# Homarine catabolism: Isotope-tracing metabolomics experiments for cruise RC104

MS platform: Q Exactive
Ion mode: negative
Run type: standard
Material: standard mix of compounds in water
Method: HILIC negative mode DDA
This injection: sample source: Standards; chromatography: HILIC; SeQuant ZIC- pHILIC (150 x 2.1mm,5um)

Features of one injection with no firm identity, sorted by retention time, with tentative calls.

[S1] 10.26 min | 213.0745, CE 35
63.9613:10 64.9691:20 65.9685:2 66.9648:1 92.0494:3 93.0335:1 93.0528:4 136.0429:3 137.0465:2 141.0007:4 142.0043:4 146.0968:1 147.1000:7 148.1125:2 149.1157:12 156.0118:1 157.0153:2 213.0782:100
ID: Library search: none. No formula scored well. Fragments with one fitting formula: 92.0494 C6H6N-. The spectrum may be mixed.

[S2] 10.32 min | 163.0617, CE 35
56.9945:12 57.9989:5 61.9871:7 64.8941:7 65.0134:10[C3HN2-] 65.9975:6[C3NO-] 81.0447:10[C4H5N2-] 82.0399:25[C3H4N3-] 95.0601:12[C5H7N2-] 118.9913:6 120.0437:8 120.0557:9[C6H6N3-] 121.0509:100[C5H5N4-] 136.0507:20[C6H6N3O-] 163.0614:38[C7H7N4O- (precursor)]
ID: Tentative composition C7H7N4O-. This ion alone may not settle the call.

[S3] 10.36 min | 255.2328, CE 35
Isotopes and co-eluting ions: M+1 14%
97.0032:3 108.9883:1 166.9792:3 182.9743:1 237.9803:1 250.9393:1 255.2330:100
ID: The ion is C16H31O2-. This scan alone may not settle the call.

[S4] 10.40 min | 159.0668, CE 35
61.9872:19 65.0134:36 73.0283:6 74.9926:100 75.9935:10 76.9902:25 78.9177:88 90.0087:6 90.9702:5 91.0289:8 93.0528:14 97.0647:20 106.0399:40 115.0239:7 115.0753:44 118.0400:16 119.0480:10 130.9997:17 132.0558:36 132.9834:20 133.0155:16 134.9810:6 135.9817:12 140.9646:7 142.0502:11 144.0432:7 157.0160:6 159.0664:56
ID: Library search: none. No formula scored well. Mass differences fit HCN to 132.0558, CO2 to 115.0753. Fragments with one fitting formula: 73.0283 C3H5O2-. The spectrum may be mixed.

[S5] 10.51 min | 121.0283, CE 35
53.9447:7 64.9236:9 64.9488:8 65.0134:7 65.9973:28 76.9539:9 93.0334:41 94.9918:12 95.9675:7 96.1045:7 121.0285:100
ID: Tentative composition C7H5O2-. This scan alone may not settle the call. The spectrum may be mixed.

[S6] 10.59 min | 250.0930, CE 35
89.0232:100[C3H5O3-]
ID: C9H16NO7-; most likely C9H17NO7 as [M-H]-. No structure assigned. This scan alone may not settle the call.
Possible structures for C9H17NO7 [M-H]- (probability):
  CC(OC(C(N)C=O)C(O)C(O)CO)C(=O)O (0.30)
  Muramic acid, CC(OC1C(N)C(O)OC(CO)C1O)C(=O)O (0.22)
  O=CNC1C(CCO)OC(O)(CO)C(O)C1O (0.03)
  not listed (0.45)

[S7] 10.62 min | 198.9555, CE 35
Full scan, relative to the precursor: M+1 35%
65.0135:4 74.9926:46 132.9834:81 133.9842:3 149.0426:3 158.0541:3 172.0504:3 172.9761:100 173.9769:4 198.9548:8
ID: Reads as inorganic or metal-containing ion.

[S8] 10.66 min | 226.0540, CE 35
57.0334:89[C3H5O-] 63.9614:4 69.0619:2 74.0236:4[C2H4NO2-] 77.0203:2 87.1099:3 92.0493:6[C6H6N-] 93.0335:4 115.0868:3 141.0007:26[C6H5O2S-] 156.0117:100[C6H6NO2S-] 189.1803:2 208.1090:4 219.9806:6 219.9931:7 226.0541:58[C10H12NO3S- (precursor)]
ID: Tentatively N-(3-oxobutyl)benzenesulfonamide, CC(=O)CCNS(=O)(=O)c1ccccc1 (C10H13NO3S, [M-H]-). Likely class: Benzene and substituted derivatives.
Possible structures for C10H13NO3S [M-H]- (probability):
  N-(3-oxobutyl)benzenesulfonamide, CC(=O)CCNS(=O)(=O)c1ccccc1 (0.53)
  CC(C=O)CNS(=O)(=O)c1ccccc1 (in silico) (0.03)
  not listed (0.44)

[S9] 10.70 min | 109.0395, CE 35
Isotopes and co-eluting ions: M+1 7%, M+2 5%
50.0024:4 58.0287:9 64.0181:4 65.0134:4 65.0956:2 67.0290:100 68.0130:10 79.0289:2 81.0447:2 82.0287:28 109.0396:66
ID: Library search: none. No formula scored well. Mass differences fit HCN to 82.0287, C2H2O to 67.0290. Fragments with one fitting formula: 68.0130 C3H2NO-, 67.0290 C3H3N2-.

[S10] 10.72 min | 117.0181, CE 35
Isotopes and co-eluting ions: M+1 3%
59.0126:3 73.0283:100[C3H5O2-] 74.9926:1 90.0086:3 98.0236:2 99.0076:10[C4H3O3-] 99.9246:5 117.0183:22[C4H5O4- (precursor)]
ID: Likely Succinic acid, O=C(O)CCC(=O)O (C4H6O4, [M-H]-).
Possible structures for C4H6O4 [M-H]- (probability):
  Succinic acid, O=C(O)CCC(=O)O (0.72)
  not listed (0.28)

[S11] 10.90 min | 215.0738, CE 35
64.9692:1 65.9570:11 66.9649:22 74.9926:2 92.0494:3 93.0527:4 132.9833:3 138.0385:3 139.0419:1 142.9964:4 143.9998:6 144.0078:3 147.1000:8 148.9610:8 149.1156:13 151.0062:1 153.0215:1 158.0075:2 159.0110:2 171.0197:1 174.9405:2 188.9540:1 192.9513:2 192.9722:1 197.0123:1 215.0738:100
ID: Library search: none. No formula scored well.

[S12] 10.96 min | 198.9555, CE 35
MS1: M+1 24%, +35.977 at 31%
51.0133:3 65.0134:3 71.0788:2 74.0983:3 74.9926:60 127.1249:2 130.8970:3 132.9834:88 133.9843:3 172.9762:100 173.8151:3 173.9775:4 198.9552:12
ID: Reads as inorganic or metal-containing ion.

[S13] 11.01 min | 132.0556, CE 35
64.0180:6[C4H2N-] 65.0133:9[C3HN2-] 67.0290:64[C3H3N2-] 73.9132:4 74.9902:5 74.9925:34 77.0131:5[C4HN2-] 81.0447:17 91.0290:100[C5H3N2-] 101.0311:3 105.0447:26[C6H5N2-] 112.1296:4 132.0557:77[C7H6N3- (precursor)]
ID: C7H6N3-; most likely C7H7N3 as [M-H]-. No structure assigned. This scan alone may not settle the call.
Possible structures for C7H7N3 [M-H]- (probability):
  imidazo[1,2-a]pyridin-5-amine, Nc1cccc2nccn12 (0.07)
  1-(1H-pyrrol-2-yl)imidazole, c1c[nH]c(-n2ccnc2)c1 (0.07)
  1-(1H-pyrrol-3-yl)imidazole, c1cn(-c2cc[nH]c2)cn1 (0.03)
  not listed (0.83)

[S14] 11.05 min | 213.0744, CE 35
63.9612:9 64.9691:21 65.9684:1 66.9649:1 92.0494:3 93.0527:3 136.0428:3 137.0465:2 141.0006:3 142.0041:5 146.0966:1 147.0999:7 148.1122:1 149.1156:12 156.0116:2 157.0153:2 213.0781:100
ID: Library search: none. No formula scored well. The spectrum may be mixed.

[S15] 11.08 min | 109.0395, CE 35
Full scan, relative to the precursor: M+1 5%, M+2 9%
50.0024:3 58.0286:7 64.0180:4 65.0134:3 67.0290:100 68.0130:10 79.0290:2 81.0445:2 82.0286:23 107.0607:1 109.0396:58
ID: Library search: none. No formula scored well. Mass differences fit HCN to 82.0286, C2H2O to 67.0290. Fragments with one fitting formula: 68.0130 C3H2NO-, 67.0290 C3H3N2-.

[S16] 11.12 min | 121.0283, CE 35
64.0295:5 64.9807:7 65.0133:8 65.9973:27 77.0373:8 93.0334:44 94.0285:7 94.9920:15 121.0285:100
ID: Tentative composition C7H5O2-. This scan alone may not settle the call.

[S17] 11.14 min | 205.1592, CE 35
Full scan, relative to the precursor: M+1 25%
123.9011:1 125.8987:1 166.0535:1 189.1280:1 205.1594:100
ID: Tentative composition C14H21O-. This scan alone may not settle the call.

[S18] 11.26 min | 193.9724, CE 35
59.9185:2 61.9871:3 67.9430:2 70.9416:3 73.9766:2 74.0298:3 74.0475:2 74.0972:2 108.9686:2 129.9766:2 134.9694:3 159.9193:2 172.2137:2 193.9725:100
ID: Reads as inorganic or metal-containing ion.

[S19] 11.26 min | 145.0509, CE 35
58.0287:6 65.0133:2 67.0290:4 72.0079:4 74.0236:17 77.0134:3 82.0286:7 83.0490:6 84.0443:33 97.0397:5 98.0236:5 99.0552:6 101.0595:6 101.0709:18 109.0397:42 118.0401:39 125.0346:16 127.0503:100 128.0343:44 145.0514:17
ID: Tentative composition C6H9O4-. Much of the strong signal is not assigned to this ion. The spectrum may be mixed.
